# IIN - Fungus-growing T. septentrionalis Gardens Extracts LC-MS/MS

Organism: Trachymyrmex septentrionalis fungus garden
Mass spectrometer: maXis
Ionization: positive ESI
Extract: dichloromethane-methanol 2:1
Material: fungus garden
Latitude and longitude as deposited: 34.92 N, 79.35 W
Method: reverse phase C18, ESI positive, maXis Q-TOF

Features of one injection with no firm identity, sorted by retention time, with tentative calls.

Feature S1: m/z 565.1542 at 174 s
Major (> 15 %) at m/z 295.0596 [C17H11O5+]	307.0604 [C18H11O5+]	325.0800	337.0717 [C19H13O6+]	349.0719	379.0811	397.0855	404.0905	427.1021 [C22H19O9+ (C4H10O5 lost)]	439.1050	445.1041	457.1000 [C19H21O13+ (C7H8O lost)]	511.1271 [C26H23O11+ (3 H2O lost)]	529.1306 [C26H25O12+ (2 H2O lost)].
Interpretation: Ion formula C26H29O14+; adduct and structure open.

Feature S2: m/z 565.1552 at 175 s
Major (> 15 %) at m/z 295.0630	307.0609 [C18H11O5+]	325.0811	337.0718 [C19H13O6+]	349.0679	355.0826 [C19H15O7+]	379.0793	397.0887 [C21H17O8+ (C5H12O6 lost)]	403.0794 [C23H15O7+ (C3H14O7 lost)]	409.0888	421.0888 [C23H17O8+ (C3H12O6 lost)]	427.0990 [C22H19O9+ (C4H10O5 lost)]	433.0949	529.1282.
Interpretation: Ion formula C26H29O14+; adduct and structure open.

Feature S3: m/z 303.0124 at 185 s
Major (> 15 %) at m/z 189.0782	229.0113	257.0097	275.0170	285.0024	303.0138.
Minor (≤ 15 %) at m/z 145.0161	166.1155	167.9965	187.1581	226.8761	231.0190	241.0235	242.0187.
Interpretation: [M+H]+ of C14H6O8; best candidate, uncertain: Ellagic acid, O=c1oc2c(O)c(O)cc3c(=O)oc4c(O)c(O)cc1c4c23.

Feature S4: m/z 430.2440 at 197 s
Major (> 15 %) at m/z 123.1159 [C9H15+]	159.0659 [C7H11O4+ (*CCOC(=O)CCC(=O)OC)]	216.1220 [C10H18NO4+].
Minor (≤ 15 %) at m/z 95.0844 [C7H11+]	99.0411	102.0888	115.0401 [C5H7O3+ (*C(=O)CCC(=O)OC)]	160.0649	176.0310	216.0855 [C9H14NO5+]	217.1245	217.1724	295.0592	430.2417 [C21H36NO8+ precursor].
Interpretation: Likely COC(=O)CCC(=O)OCCN1C(C)(C)CC(OC(=O)CCC(=O)OC)CC1(C)C (C21H35NO8, [M+H]+).
Ranked candidates for C21H35NO8 [M+H]+: COC(=O)CCC(=O)OCCN1C(C)(C)CC(OC(=O)CCC(=O)OC)CC1(C)C: 0.74; none of these: 0.26

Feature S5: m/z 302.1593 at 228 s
Major (> 15 %) at m/z 140.1075 [C8H14NO+ (C6H10O5 lost)]	155.1049	200.1285 [C10H18NO3+ (C4H6O3 lost)]	201.1278.
Minor (≤ 15 %) at m/z 95.0848 [C7H11+]	107.0855 [C8H11+ (C6H13NO6 lost)]	123.0805 [C8H11O+ (C6H13NO5 lost)]	124.0822	150.0861	150.1389	164.8563	200.1695	202.1640	219.1052.
Interpretation: Tentative composition C14H24NO6+.
Ranked candidates for C14H23NO6 [M+H]+: CC(=O)NC1C(OC(C)=O)OC(COC(C)=O)C(C)C1C: 0.14; CC(=O)OCOC(=O)C1CC(C)(C)N(OC(C)=O)C1(C)C: 0.10; none of these: 0.76

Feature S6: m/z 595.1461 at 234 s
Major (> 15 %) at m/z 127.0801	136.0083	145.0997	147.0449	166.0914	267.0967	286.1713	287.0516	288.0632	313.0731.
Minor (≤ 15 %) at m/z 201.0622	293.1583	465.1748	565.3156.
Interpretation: [M+H]+ of C30H26O13; a weak lead is Tiliroside, O=C(C=Cc1ccc(O)cc1)OCC1OC(Oc2c(-c3ccc(O)cc3)oc3cc(O)cc(O)c3c2=O)C(O)C(O)C1O or something close to it.

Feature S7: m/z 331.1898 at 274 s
Major (> 15 %) at m/z 133.0632	145.0677	159.0807 [C11H11O+ (C9H16O3 lost)]	197.0943 [C14H13O+ (C6H14O3 lost)]	203.1081 [C13H15O2+ (C7H12O2 lost)]	211.1113 [C15H15O+ (C5H12O3 lost)]	215.1062 [C14H15O2+ (C6H12O2 lost)]	229.1218 [C15H17O2+ (C5H10O2 lost)]	239.1414 [C17H19O+ (C3H8O3 lost)]	267.1728 [C19H23O+ (CH2O2 + H2O lost)]	285.1508 [C18H21O3+ (C2H6O lost)]	286.1567	313.1815 [C20H25O3+ (H2O lost)]	314.1887.
Interpretation: Likely 15-Hydroxy-7-oxodehydroabietic acid, CC(C)(O)c1ccc2c(c1)C(=O)CC1C(C)(C(=O)O)CCCC21C or a close isomer (C20H26O4, [M+H]+). Class: Prenol lipids.
Ranked candidates for C20H26O4 [M+H]+: 15-Hydroxy-7-oxodehydroabietic acid, CC(C)(O)c1ccc2c(c1)C(=O)CC1C(C)(C(=O)O)CCCC21C: 0.45; CC(CO)c1ccc2c(c1)C(=O)CC1C(C)(C(=O)O)CCCC21C (in silico): 0.03; none of these: 0.52

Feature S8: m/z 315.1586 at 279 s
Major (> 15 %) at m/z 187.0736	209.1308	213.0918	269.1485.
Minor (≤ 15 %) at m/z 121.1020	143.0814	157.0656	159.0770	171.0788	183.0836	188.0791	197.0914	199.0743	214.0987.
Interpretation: Tentative composition C19H23O4+. A better scan would help confirm this.

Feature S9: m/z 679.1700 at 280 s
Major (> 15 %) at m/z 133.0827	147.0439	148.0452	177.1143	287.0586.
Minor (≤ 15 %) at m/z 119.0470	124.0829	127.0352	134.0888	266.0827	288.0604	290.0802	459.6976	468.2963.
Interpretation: No confident formula. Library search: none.

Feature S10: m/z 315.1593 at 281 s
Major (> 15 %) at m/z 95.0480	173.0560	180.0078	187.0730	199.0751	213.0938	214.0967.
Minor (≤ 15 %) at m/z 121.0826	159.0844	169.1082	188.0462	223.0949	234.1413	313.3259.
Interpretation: C19H23O4+; most likely C19H22O4 as [M+H]+. No structure assigned. Some main peaks are unassigned, so the spectrum may be mixed.

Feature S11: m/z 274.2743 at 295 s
Major (> 15 %) at m/z 256.2632 [C16H34NO+ (H2O lost)]	274.2723 [C16H36NO2+ precursor].
Minor (≤ 15 %) at m/z 102.0945	105.0290	106.0859 [C4H12NO2+ (C12H24 lost)]	171.0706	173.1196	192.9591	207.0175	212.2384 [C14H30N+ (C2H6O2 lost)]	230.2521	242.2413	257.2627	258.2301.
Interpretation: Ion formula C16H36NO2+; adduct and structure open. A better scan would help confirm this.
Ranked candidates: Palmitic acid, CCCCCCCCCCCCCCCC(=O)O as [M+NH4]+: 0.11; Lauryldiethanolamine, CCCCCCCCCCCCN(CCO)CCO as [M+H]+: 0.05; none of these: 0.84

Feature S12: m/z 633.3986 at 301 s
Major (> 15 %) at m/z 471.3443 [C30H47O4+ (C6H10O5 lost)]	472.3483.
Minor (≤ 15 %) at m/z 175.1106 [C12H15O+]	175.1445	176.1546	199.1141	235.1687 [C15H23O2+]	275.1689	314.0750	425.3348	426.3322	471.2854	539.9976	570.0542.
Interpretation: C36H57O9+; most likely C36H56O9 as [M+H]+. No structure assigned. A better scan would help confirm this.
Ranked candidates for C36H56O9 [M+H]+: CC1(C(=O)OC2OC(CO)C(O)C(O)C2O)CCC2(C)CCC3(C)C(=CC(=O)C4C5(C)CCC(O)C(C)(C)C5CCC43C)C2C1: 0.18; CC1(C)CCC2(C(=O)OC3OC(CO)C(O)C(O)C3O)CCC3(C)C(=CC(=O)C4C5(C)CCC(O)C(C)(C)C5CCC43C)C2C1: 0.10; none of these: 0.72

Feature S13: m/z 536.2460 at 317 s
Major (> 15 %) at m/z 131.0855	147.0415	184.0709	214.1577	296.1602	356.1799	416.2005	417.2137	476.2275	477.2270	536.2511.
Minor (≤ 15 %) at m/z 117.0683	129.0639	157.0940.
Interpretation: Losses from the precursor: C2H4O2 to 476.2275, C6H12O6 to 356.1799. Fragments with one fitting formula: 131.0855 C10H11+. No confident formula. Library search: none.

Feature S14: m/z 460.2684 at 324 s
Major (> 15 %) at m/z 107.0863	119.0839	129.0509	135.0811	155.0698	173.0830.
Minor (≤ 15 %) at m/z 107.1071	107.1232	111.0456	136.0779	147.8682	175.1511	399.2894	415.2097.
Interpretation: Tentative composition C26H38NO6+. Some main peaks are unassigned, so the spectrum may be mixed.

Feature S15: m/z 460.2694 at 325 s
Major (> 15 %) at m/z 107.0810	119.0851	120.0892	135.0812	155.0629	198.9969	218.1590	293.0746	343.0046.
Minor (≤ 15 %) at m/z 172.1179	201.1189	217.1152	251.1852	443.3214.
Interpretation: Ion formula C26H38NO6+; adduct and structure open. A better scan would help confirm this. Some main peaks are unassigned, so the spectrum may be mixed.

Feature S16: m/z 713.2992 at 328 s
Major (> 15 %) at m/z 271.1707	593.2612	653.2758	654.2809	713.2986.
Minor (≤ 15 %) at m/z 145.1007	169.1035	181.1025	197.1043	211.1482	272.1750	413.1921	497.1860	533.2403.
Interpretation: Losses from the precursor: C2H4O2 to 653.2758, C6H12O6 to 533.2403. No confident formula. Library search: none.

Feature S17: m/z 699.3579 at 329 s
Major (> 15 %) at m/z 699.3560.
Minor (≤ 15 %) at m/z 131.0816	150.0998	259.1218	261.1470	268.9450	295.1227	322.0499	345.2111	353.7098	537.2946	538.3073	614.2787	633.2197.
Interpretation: No confident formula. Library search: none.

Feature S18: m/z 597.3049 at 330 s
Major (> 15 %) at m/z 337.2727 [C21H37O3+].
Minor (≤ 15 %) at m/z 95.0834	107.0892	109.0940	121.1023 [C9H13+]	138.0991	160.0750	240.1642	243.2217	254.0683	328.0339	338.2785	339.2285 [C16H36O5P+]	558.0251.
Interpretation: A weak lead: LPI 18:2, C27H49O12P, [M+H]+.

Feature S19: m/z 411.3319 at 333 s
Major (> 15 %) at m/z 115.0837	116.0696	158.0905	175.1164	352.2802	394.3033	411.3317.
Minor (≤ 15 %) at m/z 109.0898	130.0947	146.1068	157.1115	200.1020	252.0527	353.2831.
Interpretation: C22H43N4O3+; most likely C22H42N4O3 as [M+H]+. No structure assigned.

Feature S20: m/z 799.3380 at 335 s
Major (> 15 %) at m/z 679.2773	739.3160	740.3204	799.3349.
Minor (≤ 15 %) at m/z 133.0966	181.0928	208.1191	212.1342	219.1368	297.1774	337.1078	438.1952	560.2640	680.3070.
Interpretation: Losses from the precursor: C2H4O2 to 739.3160. No confident formula. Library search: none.

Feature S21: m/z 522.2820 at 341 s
Major (> 15 %) at m/z 97.1032	106.0506 [C3H8NO3+]	133.0958	155.0090 [C3H8O5P+]	263.2380 [C18H31O+]	264.2363	269.1968	337.2736 [C21H37O3+ (C3H8NO6P lost)]	338.2791 [C17H41NO3P+ (C7H4O6 lost)].
Minor (≤ 15 %) at m/z 113.0927	119.0869	173.0166	176.1739	277.1758.
Interpretation: C24H45NO9P+; most likely C24H44NO9P as [M+H]+. No structure assigned. Class: Glycerophospholipids.

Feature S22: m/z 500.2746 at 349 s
Major (> 15 %) at m/z 97.0305	119.0804	159.1178 [C12H15+]	195.0035	337.2722	338.2770	439.2320	457.2332 [C21H39NaO7P+ (C2H5N lost)]	458.2326.
Minor (≤ 15 %) at m/z 120.0710	131.0819	187.1134	237.1609	319.1992 [C14H33NaO4P+ (C9H11NO3 lost)].
Interpretation: A weak lead: LPE 18:2, C23H44NO7P, [M+Na]+.

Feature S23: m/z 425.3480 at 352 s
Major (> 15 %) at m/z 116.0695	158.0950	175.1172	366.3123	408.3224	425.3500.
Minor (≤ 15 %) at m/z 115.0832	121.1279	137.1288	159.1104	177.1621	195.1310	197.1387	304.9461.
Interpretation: C23H45N4O3+; most likely C23H44N4O3 as [M+H]+. No structure assigned.

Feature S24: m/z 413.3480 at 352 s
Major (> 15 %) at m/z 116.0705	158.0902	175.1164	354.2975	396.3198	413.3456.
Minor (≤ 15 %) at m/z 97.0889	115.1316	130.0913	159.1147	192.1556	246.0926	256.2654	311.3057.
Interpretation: Ion formula C22H45N4O3+; adduct and structure open.

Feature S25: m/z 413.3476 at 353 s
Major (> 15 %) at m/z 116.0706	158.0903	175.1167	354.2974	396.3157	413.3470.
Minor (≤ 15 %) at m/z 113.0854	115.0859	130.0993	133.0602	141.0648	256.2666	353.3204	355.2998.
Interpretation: Ion formula C22H45N4O3+; adduct and structure open. A better scan would help confirm this.

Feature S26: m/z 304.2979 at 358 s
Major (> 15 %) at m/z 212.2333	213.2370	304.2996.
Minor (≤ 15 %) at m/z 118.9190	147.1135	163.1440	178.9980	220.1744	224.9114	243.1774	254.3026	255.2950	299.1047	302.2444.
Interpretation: Ion formula C21H38N+; adduct and structure open. A better scan would help confirm this. Some main peaks are unassigned, so the spectrum may be mixed.

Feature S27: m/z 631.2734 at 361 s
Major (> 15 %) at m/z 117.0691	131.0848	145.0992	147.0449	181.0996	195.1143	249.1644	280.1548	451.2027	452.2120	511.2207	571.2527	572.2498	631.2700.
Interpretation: Losses from the precursor: C2H4O2 to 571.2527. No confident formula. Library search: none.

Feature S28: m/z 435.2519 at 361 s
Major (> 15 %) at m/z 98.9834 [H4O4P+]	155.0093 [C3H8O5P+]	263.2313	337.2715 [C21H37O3+ (H3PO4 lost)]	338.2751.
Minor (≤ 15 %) at m/z 109.0615	109.1013 [C8H13+]	110.0994	116.9213	123.1191	133.0872 [C6H13O3+]	136.1205	161.1355	163.0825.
Interpretation: A weak lead: LPA 18:2, C21H39O7P, [M+H]+.

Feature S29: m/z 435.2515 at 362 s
Major (> 15 %) at m/z 95.0835	133.1041	155.0096 [C3H8O5P+]	337.2708 [C21H37O3+ (H3PO4 lost)]	338.2718.
Minor (≤ 15 %) at m/z 97.0916	98.9801	107.0826	137.0954 [C9H13O+]	181.1415	229.0836 [C7H18O6P+]	245.1499	298.1017	331.0013.
Interpretation: A weak lead: LPA 18:2, C21H39O7P, [M+H]+.
